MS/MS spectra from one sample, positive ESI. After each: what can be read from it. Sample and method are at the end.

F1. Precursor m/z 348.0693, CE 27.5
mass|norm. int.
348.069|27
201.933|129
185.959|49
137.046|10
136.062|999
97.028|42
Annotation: [M+H]+ of C10H14N5O7P; best candidate, uncertain: adenosine 5'-monophosphate, Nc1ncnc2c1ncn2C1OC(COP(=O)(O)O)C(O)C1O. Likely class: Purine nucleotides. Confidence 0.53. Observed at 118 s.
Ranked candidates for C10H14N5O7P [M+H]+: 0.53 adenosine 5'-monophosphate, Nc1ncnc2c1ncn2C1OC(COP(=O)(O)O)C(O)C1O | 0.06 2'-Adenylic acid, Nc1ncnc2c1ncn2C1OC(CO)C(O)C1OP(=O)(O)O | 0.04 7-(5-O-phosphono-ribofuranosyl)-7H-purin-2-amine, N=c1nc2ncn(C3OC(COP(=O)(O)O)C(O)C3O)c2c[nH]1 | 0.37 something else

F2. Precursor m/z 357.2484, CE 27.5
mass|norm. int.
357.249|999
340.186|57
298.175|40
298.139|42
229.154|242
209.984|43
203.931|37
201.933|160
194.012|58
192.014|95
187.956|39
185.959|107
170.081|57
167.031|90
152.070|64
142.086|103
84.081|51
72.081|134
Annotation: Neutral losses: C3H9N to 298.175. Best ion formula, uncertain: C17H33N4O4+. This spectrum alone may not be enough to confirm it. Observed at 118 s.

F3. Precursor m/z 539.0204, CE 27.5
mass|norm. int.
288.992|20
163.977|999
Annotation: Likely inorganic or metal-containing ion. This scan alone may not settle the call. Confidence 0.78. Observed at 118 s.

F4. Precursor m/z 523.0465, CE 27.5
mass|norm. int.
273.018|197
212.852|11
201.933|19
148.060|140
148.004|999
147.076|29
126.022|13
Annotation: Ranked ion formulas (unconfirmed): C12H21N4O15P2+ 0.49. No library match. Observed at 119 s.

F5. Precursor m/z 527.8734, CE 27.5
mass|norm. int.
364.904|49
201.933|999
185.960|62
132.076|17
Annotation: Likely inorganic or metal-containing ion. Confidence 0.80. Observed at 119 s.

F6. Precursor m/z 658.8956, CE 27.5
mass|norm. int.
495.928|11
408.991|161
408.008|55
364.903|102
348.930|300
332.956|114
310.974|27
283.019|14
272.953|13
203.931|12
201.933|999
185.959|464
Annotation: Likely inorganic or metal-containing ion. Confidence 0.80. Observed at 119 s.

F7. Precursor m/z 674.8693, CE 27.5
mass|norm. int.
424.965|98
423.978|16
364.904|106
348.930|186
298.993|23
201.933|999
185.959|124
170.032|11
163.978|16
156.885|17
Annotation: Likely inorganic or metal-containing ion. Confidence 0.80. Observed at 119 s.

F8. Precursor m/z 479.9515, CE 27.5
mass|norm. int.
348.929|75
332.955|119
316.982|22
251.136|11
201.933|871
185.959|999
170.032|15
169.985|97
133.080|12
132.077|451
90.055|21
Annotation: Likely inorganic or metal-containing ion. Confidence 0.80. Observed at 120 s.

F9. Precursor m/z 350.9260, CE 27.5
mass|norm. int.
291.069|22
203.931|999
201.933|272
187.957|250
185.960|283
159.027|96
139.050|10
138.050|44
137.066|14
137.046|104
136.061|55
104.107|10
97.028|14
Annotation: Likely inorganic or metal-containing ion. Confidence 0.80. Observed at 120 s.

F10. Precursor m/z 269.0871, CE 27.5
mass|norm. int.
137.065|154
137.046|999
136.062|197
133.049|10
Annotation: Neutral losses: C5H8O4 to 137.046. [M+H]+ of C10H12N4O5; best candidate, uncertain: Inosine, O=c1nc[nH]c2c1ncn2C1OC(CO)C(O)C1O. Likely class: Purine nucleosides. Confidence 0.68. Observed at 120 s.
Ranked candidates for C10H12N4O5 [M+H]+: 0.68 Inosine, O=c1nc[nH]c2c1ncn2C1OC(CO)C(O)C1O | 0.12 Allopurinol riboside, OCC1OC(n2ncc3c(O)ncnc32)C(O)C1O | 0.20 something else

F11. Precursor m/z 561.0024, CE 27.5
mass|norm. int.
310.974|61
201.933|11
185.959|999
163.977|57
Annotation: Likely inorganic or metal-containing ion. Confidence 0.80. Observed at 120 s.

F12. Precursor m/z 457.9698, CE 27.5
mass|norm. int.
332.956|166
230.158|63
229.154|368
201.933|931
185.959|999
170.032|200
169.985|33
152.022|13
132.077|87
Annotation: Likely inorganic or metal-containing ion. Confidence 0.80. The spectrum may be mixed. Observed at 121 s.

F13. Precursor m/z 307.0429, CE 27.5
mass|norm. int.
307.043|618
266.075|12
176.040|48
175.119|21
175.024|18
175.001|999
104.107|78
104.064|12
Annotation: Neutral losses: C5H8O4 to 175.001. [M+K]+ of C10H12N4O5; best candidate, uncertain: Inosine, O=c1nc[nH]c2c1ncn2C1OC(CO)C(O)C1O. This ion alone may not settle the call. Confidence 0.69. Observed at 121 s.

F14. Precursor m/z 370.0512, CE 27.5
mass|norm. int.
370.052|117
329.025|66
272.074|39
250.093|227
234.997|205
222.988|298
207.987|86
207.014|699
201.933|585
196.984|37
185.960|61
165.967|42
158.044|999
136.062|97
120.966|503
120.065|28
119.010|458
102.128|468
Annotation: [M+Na]+ of C10H14N5O7P; best candidate, uncertain: adenosine 5'-monophosphate, Nc1ncnc2c1ncn2C1OC(COP(=O)(O)O)C(O)C1O. Confidence 0.52. Observed at 121 s.
Ranked candidates for C10H14N5O7P [M+Na]+: 0.52 adenosine 5'-monophosphate, Nc1ncnc2c1ncn2C1OC(COP(=O)(O)O)C(O)C1O | 0.05 Alpha-adenosine monophosphate, Nc1ncnc2ncn(C3OC(COP(=O)(O)O)C(O)C3O)c12 | 0.04 3'-AMP, Nc1ncnc2c1ncn2C1OC(CO)C(OP(=O)(O)O)C1O | 0.03 7-(5-O-phosphono-ribofuranosyl)-7H-purin-2-amine, N=c1nc2ncn(C3OC(COP(=O)(O)O)C(O)C3O)c2c[nH]1 | 0.36 something else

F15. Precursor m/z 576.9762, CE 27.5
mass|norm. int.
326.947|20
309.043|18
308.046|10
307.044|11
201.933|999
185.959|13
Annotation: Likely inorganic or metal-containing ion. Confidence 0.65. Observed at 122 s.

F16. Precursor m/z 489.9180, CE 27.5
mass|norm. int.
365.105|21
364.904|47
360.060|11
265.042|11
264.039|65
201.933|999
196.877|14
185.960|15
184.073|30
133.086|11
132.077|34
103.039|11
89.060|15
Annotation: Likely inorganic or metal-containing ion. Confidence 0.80. Observed at 122 s.

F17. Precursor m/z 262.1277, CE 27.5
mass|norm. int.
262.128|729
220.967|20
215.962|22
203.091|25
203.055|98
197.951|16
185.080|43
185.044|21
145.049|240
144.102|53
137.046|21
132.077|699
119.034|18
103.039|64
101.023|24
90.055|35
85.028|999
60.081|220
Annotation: Ion C11H20NO6+, likely [M+H]+ of C11H19NO6; structure open. Likely class: Fatty Acyls. Confidence 0.89. The spectrum may be mixed. Observed at 123 s.

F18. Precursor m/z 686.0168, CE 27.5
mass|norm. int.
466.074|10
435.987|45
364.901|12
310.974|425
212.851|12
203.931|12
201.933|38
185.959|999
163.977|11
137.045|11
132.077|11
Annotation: Likely inorganic or metal-containing ion. Confidence 0.65. Observed at 123 s.

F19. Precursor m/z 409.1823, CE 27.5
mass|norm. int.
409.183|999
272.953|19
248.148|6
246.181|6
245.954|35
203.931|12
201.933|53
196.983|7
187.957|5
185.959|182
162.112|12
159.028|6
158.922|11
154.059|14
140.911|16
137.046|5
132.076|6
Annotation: Composition C16H34KO9+; not identified further. This ion alone may not settle the call. Observed at 123 s.

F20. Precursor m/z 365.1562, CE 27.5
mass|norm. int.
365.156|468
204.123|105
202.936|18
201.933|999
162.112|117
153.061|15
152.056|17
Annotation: Composition C14H30KO8+; not identified further. This ion alone may not settle the call. Much of the strong signal is not assigned to this ion. The spectrum may be mixed. Observed at 123 s.

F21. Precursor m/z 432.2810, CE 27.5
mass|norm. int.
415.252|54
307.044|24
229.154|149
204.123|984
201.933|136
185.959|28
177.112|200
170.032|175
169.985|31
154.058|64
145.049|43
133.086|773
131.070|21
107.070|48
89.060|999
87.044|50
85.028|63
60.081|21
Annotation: Composition C18H42NO10+; not identified further. Likely class: Organooxygen compounds. This scan alone may not settle the call. Confidence 0.93. Observed at 123 s.

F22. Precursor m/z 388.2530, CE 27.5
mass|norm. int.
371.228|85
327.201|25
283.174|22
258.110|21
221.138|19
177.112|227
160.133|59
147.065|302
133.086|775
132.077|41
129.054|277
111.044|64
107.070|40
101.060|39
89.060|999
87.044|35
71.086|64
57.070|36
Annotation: [M+NH4]+ of C16H34O9; probably Octaethylene glycol, OCCOCCOCCOCCOCCOCCOCCOCCO or a near isomer. Likely class: Organooxygen compounds. Confidence 0.79. Observed at 123 s.
Ranked candidates for C16H34O9 [M+NH4]+: 0.43 Octaethylene glycol, OCCOCCOCCOCCOCCOCCOCCOCCO | 0.57 something else

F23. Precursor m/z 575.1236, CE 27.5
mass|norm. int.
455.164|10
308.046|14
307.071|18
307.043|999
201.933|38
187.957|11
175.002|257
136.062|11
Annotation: No confident formula. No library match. Observed at 124 s.

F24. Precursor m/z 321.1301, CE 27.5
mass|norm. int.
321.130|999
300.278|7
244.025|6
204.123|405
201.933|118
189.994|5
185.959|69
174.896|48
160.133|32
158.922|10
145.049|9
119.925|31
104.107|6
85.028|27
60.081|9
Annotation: Composition C12H26KO7+; not identified further. This ion alone may not settle the call. Observed at 124 s.

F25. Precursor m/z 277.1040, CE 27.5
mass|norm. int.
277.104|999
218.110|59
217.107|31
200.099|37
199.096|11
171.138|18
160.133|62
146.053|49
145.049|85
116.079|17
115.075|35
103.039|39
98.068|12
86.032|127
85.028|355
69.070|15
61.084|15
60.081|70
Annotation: By mass alone: 160.133 C8H18NO2+, 115.075 C6H11O2+, 103.039 C4H7O3+, 85.028 C4H5O2+, 60.081 C3H10N+. No confident formula. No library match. Observed at 126 s.

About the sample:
MS platform: Thermo Q Exactive Orbitrap
Sample metadata: method: positive mode; run type: pooled QC; sample source: Heart; chromatography: Reversed phase; Imtakt Cadenza CD-C18 (150 x 2.1mm, 3um); material: Heart; treatment: Control Diet
Study: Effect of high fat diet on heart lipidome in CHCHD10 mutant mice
